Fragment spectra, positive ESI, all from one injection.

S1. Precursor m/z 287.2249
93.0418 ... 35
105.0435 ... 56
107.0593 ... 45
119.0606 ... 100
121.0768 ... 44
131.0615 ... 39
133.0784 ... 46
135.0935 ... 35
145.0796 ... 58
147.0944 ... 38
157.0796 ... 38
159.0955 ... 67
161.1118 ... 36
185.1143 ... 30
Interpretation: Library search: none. No formula scored well. Low-mass fragments fit 119.0606 C7H7N2+. RT = 6.5 min

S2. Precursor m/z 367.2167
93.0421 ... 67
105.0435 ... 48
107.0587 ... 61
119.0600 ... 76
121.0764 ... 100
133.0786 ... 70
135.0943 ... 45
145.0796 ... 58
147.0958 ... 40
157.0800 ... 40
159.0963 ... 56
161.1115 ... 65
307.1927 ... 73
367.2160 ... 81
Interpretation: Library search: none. No formula scored well. Low-mass fragments fit 121.0764 C7H9N2+, 119.0600 C7H7N2+. RT = 6.6 min

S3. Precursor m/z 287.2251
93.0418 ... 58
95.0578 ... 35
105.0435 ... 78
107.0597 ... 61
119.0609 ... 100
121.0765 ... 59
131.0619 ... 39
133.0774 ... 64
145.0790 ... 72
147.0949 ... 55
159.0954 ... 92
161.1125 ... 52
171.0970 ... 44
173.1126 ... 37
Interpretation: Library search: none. No formula scored well. Low-mass fragments fit 121.0765 C7H9N2+, 119.0609 C7H7N2+. RT = 6.6 min

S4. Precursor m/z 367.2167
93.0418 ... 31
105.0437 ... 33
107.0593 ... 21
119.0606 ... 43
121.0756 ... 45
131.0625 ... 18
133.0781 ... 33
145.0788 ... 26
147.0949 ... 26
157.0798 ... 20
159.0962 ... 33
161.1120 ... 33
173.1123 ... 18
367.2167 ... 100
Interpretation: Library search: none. No formula scored well. Low-mass fragments fit 121.0756 C7H9N2+, 119.0606 C7H7N2+. RT = 6.6 min

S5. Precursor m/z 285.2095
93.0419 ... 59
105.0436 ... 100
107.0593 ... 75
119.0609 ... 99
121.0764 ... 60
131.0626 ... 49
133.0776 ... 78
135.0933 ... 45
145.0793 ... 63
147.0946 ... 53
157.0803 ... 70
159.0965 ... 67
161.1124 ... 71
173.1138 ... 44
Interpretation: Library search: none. No formula scored well. Low-mass fragments fit 121.0764 C7H9N2+, 119.0609 C7H7N2+. RT = 6.6 min

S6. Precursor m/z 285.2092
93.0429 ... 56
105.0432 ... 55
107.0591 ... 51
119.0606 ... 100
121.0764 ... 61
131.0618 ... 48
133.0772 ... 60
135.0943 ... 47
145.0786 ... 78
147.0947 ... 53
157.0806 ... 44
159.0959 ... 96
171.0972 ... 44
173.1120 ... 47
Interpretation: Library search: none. No formula scored well. Low-mass fragments fit 121.0764 C7H9N2+, 119.0606 C7H7N2+. RT = 6.6 min

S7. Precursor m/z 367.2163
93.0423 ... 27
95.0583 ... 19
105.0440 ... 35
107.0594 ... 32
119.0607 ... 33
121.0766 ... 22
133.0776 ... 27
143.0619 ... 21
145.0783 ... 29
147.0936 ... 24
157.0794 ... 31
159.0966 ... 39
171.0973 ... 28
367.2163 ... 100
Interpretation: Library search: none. No formula scored well. Low-mass fragments fit 121.0766 C7H9N2+, 119.0607 C7H7N2+. RT = 6.6 min

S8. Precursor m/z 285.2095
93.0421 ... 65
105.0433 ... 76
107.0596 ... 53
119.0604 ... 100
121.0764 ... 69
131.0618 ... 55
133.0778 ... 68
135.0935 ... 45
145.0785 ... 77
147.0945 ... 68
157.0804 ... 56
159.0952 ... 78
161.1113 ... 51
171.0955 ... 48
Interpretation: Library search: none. No formula scored well. Low-mass fragments fit 121.0764 C7H9N2+. RT = 6.6 min

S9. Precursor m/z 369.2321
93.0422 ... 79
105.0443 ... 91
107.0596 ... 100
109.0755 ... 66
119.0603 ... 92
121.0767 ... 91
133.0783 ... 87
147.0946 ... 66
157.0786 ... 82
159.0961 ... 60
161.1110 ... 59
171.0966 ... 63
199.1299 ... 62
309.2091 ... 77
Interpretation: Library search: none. No formula scored well. Neutral losses: C2H4O2 to 309.2091. Low-mass fragments fit 119.0603 C7H7N2+, 109.0755 C6H9N2+, 105.0443 C6H5N2+. RT = 6.7 min

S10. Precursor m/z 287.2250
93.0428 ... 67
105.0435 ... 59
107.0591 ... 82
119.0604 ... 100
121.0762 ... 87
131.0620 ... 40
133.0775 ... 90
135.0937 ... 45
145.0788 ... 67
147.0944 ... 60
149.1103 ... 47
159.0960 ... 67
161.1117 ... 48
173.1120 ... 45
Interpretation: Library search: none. No formula scored well. Low-mass fragments fit 121.0762 C7H9N2+, 119.0604 C7H7N2+. RT = 6.7 min

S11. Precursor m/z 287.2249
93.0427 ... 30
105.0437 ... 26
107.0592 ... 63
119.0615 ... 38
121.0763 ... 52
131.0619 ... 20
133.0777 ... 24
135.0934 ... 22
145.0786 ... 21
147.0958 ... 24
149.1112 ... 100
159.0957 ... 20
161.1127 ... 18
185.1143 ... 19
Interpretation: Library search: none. No formula scored well. Low-mass fragments fit 121.0763 C7H9N2+. RT = 6.7 min

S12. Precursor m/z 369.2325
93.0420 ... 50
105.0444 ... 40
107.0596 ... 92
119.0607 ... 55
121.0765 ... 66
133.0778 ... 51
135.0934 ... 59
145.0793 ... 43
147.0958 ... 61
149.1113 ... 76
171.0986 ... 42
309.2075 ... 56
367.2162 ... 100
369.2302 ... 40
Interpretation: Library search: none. No formula scored well. Low-mass fragments fit 121.0765 C7H9N2+, 119.0607 C7H7N2+, 105.0444 C6H5N2+. RT = 6.7 min

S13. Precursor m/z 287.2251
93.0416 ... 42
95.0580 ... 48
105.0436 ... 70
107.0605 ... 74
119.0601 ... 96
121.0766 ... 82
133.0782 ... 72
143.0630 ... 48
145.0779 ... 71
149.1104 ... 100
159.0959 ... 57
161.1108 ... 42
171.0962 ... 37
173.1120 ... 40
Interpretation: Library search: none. No formula scored well. Low-mass fragments fit 121.0766 C7H9N2+, 107.0605 C6H7N2+. RT = 6.7 min

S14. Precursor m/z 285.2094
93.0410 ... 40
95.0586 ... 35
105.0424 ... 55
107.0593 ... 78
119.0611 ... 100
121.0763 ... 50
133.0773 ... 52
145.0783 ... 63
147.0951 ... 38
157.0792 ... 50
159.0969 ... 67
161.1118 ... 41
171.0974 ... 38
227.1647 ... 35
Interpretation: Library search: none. No formula scored well. Low-mass fragments fit 121.0763 C7H9N2+. RT = 6.8 min

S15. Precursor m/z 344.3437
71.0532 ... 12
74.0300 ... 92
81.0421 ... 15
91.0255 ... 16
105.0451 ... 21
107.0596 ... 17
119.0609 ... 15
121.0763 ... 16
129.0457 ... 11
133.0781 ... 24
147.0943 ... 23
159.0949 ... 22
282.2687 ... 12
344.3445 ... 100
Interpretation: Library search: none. No formula scored well. Low-mass fragments fit 121.0763 C7H9N2+, 119.0609 C7H7N2+, 105.0451 C6H5N2+. RT = 6.8 min

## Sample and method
Organism: Sarcophyton glaucum
Acquired on: maXis
Study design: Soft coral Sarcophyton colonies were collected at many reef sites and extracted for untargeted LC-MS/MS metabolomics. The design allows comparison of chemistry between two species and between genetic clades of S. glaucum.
Preparation in this study: Dried coral extracted with dichloromethane-methanol (1:1); internal standard added; reverse-phase C18 LC, ESI positive, maXis QTOF.
Method: C18 reverse phase, ESI positive, maXis
Genotype: clade F
Material: soft coral tissue, dried
Extract: dichloromethane-methanol (1:1)
Latitude and longitude as deposited: 7.70 N, 134.56 E
Data set: Sarcophyton coral samples from Palau
Tags: coral
Repository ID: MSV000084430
